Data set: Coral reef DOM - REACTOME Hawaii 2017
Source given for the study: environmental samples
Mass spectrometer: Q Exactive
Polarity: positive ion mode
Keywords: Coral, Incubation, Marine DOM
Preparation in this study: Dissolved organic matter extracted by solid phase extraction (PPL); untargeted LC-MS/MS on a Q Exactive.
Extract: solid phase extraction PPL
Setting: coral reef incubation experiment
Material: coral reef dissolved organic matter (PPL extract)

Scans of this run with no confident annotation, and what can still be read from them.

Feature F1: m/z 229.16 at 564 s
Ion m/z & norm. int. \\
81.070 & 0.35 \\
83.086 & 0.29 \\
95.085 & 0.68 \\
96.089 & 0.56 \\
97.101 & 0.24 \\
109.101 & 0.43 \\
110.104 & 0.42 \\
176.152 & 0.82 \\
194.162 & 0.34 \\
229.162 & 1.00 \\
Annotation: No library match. Formula: undetermined. Small ions: 109.101 C8H13+, 97.101 C7H13+, 95.085 C7H11+, 83.086 C6H11+, 81.070 C6H9+.

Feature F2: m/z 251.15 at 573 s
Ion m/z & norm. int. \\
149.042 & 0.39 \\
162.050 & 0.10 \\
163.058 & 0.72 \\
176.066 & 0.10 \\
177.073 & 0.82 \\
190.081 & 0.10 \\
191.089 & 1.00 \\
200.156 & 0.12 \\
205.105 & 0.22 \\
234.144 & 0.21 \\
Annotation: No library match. Formula: undetermined.

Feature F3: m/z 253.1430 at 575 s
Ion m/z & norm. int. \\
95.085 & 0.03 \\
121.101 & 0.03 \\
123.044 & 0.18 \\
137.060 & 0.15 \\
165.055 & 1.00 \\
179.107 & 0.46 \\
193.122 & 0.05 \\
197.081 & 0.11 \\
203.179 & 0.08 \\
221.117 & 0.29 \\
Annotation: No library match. Formula: undetermined. Small ions: 123.044 C7H7O2+.

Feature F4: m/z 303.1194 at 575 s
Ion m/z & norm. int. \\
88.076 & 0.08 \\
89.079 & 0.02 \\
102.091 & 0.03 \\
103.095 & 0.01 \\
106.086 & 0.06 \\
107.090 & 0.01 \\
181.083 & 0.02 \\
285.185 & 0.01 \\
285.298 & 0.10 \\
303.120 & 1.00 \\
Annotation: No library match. Formula: undetermined. Small ions: 106.086 C4H12NO2+, 102.091 C5H12NO+, 88.076 C4H10NO+.

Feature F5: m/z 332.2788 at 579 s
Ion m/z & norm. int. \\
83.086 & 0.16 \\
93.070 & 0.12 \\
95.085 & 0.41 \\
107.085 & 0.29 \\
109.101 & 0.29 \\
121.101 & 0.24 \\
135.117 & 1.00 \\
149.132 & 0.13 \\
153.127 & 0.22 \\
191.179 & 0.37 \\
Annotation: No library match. Formula: undetermined. Small ions: 121.101 C9H13+, 109.101 C8H13+, 107.085 C8H11+, 95.085 C7H11+, 93.070 C7H9+, 83.086 C6H11+.

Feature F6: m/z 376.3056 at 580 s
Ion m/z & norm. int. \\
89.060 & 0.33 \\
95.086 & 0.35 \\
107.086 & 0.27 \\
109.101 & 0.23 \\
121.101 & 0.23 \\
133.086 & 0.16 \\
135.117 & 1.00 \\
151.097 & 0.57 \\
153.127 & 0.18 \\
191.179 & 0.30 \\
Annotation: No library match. Formula: undetermined. Small ions: 153.127 C10H17O+, 151.097 C6H15O4+, 135.117 C10H15+, 133.086 C6H13O3+, 121.101 C9H13+, 109.101 C8H13+, 107.086 C8H11+, 95.086 C7H11+, 89.060 C4H9O2+.

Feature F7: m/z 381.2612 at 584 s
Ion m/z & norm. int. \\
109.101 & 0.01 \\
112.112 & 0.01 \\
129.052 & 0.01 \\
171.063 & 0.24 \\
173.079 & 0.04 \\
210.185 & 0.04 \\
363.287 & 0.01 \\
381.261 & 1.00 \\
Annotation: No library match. Formula: undetermined.

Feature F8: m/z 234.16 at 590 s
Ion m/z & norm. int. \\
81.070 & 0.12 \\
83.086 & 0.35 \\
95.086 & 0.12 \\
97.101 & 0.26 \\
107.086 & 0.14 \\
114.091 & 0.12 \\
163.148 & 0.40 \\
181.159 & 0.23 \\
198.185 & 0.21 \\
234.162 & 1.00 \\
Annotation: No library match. Formula: undetermined. Small ions: 163.148 C12H19+, 114.091 C6H12NO+, 107.086 C8H11+, 97.101 C7H13+, 95.086 C7H11+, 83.086 C6H11+, 81.070 C6H9+.

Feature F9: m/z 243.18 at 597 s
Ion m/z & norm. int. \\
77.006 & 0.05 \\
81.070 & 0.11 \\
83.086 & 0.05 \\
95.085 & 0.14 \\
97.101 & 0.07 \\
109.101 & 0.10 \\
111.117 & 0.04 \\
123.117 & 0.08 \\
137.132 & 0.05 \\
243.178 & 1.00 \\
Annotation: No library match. Formula: undetermined.

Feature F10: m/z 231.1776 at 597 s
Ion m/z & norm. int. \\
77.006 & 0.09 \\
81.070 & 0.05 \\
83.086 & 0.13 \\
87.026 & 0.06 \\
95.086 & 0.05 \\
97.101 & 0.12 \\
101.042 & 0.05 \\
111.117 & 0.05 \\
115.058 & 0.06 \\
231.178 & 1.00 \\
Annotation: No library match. Formula: undetermined. Small ions: 111.117 C8H15+, 97.101 C7H13+, 83.086 C6H11+.

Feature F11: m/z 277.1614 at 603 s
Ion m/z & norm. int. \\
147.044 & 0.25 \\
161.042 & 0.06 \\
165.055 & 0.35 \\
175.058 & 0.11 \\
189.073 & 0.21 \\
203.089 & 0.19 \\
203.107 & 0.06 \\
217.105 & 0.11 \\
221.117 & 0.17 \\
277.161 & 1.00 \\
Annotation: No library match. Formula: undetermined.

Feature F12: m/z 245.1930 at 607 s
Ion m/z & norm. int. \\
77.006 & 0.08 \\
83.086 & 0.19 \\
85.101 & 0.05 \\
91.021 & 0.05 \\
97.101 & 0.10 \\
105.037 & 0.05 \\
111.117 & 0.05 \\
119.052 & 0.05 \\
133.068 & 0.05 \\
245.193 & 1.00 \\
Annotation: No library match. Formula: undetermined. Small ions: 111.117 C8H15+, 97.101 C7H13+, 85.101 C6H13+, 83.086 C6H11+.

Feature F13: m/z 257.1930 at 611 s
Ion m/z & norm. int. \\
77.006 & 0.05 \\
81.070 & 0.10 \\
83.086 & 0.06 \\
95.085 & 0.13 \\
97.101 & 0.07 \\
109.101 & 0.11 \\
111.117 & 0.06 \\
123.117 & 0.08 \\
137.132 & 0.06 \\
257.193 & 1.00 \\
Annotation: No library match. Formula: undetermined. Small ions: 137.132 C10H17+, 123.117 C9H15+, 111.117 C8H15+, 109.101 C8H13+, 97.101 C7H13+, 95.085 C7H11+, 83.086 C6H11+, 81.070 C6H9+.

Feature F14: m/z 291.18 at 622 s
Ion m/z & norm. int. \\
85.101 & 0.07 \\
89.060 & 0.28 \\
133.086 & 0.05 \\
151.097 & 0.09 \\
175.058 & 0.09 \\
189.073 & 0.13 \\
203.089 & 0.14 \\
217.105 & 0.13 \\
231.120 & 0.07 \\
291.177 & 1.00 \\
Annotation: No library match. Formula: undetermined. Small ions: 151.097 C6H15O4+, 133.086 C6H13O3+, 89.060 C4H9O2+, 85.101 C6H13+.

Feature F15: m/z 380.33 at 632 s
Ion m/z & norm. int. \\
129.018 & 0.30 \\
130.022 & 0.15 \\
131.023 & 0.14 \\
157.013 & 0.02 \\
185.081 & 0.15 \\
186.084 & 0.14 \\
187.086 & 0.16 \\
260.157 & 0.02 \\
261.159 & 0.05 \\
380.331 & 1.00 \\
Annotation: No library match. Formula: undetermined. Small ions: 157.013 C6H5O5+, 129.018 C5H5O4+.

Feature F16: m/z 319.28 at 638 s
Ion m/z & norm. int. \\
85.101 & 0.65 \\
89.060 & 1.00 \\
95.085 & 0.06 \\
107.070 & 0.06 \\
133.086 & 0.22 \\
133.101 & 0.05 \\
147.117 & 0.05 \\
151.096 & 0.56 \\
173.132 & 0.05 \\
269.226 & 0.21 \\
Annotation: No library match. Formula: undetermined. Small ions: 107.070 C4H11O3+, 95.085 C7H11+, 89.060 C4H9O2+, 85.101 C6H13+.

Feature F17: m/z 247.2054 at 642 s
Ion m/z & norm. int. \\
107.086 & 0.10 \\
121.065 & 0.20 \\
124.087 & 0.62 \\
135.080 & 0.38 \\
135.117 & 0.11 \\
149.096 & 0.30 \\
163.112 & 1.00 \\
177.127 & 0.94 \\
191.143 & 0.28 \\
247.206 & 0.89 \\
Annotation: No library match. Formula: undetermined. Small ions: 163.112 C11H15O+, 149.096 C10H13O+, 135.117 C10H15+, 135.080 C9H11O+, 121.065 C8H9O+, 107.086 C8H11+.

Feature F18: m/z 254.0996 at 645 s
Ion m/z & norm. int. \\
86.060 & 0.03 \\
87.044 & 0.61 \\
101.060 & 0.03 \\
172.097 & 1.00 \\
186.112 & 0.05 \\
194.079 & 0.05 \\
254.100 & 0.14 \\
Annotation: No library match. Formula: undetermined. Small ions: 172.097 C8H14NO3+, 87.044 C4H7O2+.

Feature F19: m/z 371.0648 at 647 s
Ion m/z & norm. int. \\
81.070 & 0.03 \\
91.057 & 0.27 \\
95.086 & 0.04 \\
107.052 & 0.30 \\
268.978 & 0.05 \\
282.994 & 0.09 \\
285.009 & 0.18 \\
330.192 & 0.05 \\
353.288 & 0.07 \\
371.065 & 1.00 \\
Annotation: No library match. Formula: undetermined. Small ions: 95.086 C7H11+, 81.070 C6H9+.

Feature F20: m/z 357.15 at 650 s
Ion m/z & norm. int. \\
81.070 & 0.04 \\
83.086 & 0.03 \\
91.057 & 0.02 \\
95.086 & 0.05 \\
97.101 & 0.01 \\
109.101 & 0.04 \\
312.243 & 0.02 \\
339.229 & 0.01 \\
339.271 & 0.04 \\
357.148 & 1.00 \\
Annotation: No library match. Formula: undetermined. Small ions: 109.101 C8H13+, 97.101 C7H13+, 95.086 C7H11+, 83.086 C6H11+, 81.070 C6H9+.

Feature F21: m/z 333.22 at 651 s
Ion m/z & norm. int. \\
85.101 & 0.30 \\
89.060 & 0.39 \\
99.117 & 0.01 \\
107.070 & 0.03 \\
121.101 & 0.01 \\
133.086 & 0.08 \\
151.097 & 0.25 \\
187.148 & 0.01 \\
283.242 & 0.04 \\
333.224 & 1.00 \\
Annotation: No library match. Formula: undetermined. Small ions: 133.086 C6H13O3+, 107.070 C4H11O3+, 89.060 C4H9O2+, 85.101 C6H13+.

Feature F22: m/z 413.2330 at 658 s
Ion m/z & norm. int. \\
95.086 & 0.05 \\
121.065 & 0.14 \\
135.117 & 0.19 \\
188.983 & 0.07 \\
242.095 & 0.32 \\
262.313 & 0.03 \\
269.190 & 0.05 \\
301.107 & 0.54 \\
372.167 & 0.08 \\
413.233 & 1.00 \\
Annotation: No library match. Formula: undetermined. Small ions: 135.117 C10H15+, 121.065 C8H9O+, 95.086 C7H11+.

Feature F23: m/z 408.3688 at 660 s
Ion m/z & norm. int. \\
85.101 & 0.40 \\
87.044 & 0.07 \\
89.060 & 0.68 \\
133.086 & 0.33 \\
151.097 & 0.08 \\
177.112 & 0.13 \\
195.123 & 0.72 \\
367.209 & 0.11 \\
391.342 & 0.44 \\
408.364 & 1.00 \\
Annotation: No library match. Formula: undetermined. Small ions: 133.086 C6H13O3+, 89.060 C4H9O2+, 87.044 C4H7O2+, 85.101 C6H13+.

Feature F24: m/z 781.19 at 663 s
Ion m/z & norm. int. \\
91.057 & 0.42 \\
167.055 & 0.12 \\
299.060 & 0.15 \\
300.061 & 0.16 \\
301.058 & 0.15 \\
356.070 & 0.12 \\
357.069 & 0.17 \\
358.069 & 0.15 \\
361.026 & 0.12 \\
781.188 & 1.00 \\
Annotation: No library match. Formula: undetermined.

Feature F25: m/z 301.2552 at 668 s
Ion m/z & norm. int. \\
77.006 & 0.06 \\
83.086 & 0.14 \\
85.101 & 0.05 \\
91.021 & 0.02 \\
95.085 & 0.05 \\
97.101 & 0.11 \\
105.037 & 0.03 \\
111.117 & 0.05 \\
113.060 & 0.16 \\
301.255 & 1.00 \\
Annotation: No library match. Formula: undetermined. Small ions: 111.117 C8H15+, 97.101 C7H13+, 95.085 C7H11+, 85.101 C6H13+, 83.086 C6H11+.

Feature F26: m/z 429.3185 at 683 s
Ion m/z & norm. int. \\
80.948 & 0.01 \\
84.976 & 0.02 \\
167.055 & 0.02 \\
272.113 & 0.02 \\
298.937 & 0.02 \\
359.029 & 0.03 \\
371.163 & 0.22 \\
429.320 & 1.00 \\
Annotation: Reads as siloxane background ion. Estimated probability 0.95.

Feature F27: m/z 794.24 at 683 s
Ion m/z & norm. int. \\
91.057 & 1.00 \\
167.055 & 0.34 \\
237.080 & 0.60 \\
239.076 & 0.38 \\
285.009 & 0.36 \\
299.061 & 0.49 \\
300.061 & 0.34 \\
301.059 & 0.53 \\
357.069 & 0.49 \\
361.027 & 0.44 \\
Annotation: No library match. Formula: undetermined.

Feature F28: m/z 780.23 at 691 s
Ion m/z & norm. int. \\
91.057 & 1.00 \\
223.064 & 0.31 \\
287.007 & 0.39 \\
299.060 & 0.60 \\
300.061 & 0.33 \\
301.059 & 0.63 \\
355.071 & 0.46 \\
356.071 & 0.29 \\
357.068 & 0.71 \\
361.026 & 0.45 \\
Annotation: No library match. Formula: undetermined.

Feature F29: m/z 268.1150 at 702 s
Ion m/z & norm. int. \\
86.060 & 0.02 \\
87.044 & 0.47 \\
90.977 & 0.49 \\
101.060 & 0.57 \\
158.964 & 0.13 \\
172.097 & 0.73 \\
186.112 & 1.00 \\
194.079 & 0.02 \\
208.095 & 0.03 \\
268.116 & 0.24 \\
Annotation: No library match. Formula: undetermined. Small ions: 172.097 C8H14NO3+, 101.060 C5H9O2+, 87.044 C4H7O2+.

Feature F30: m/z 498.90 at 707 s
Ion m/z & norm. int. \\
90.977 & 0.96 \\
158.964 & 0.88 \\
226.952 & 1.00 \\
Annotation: Reads as salt cluster ion (C7H3O10F6Na6+). Estimated probability 0.96.

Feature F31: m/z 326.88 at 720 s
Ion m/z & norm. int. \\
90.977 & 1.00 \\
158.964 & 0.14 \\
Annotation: Reads as inorganic or metal-containing ion. Estimated probability 0.65.

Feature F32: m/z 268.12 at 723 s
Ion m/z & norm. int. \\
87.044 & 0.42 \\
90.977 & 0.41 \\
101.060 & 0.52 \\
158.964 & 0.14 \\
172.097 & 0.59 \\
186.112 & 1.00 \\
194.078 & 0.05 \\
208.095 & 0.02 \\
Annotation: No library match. Formula: undetermined. Small ions: 101.060 C5H9O2+, 87.044 C4H7O2+.

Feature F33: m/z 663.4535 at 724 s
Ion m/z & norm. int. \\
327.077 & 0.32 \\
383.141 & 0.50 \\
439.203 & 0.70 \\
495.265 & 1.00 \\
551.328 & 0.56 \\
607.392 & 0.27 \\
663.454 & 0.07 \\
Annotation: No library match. Formula: undetermined.

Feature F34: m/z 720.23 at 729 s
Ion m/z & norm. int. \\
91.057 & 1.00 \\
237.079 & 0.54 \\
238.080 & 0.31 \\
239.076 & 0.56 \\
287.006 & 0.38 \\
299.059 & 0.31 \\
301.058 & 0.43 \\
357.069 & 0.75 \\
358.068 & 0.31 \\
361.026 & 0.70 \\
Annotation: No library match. Formula: undetermined.
